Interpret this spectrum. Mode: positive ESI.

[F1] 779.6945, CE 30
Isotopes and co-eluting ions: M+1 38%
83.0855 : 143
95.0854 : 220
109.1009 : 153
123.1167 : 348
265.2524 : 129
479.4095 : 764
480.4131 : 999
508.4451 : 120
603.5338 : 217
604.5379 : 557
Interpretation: The ion is C48H92NO6+. Class: Glycerolipids. What was isolated is the M+1 isotope of that ion. Estimated probability 0.93. Observed at 20.1 min.

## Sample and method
Organism: Caenorhabditis elegans
Acquired on: Thermo Orbitrap ID-X Tribrid
Genotype: wild type
Material: whole worms (day 1 adults)
Medium: NGM plates with OP50, 51 mM NaCl
Method: positive mode lipidomics, C18
Time: day 1 adult
This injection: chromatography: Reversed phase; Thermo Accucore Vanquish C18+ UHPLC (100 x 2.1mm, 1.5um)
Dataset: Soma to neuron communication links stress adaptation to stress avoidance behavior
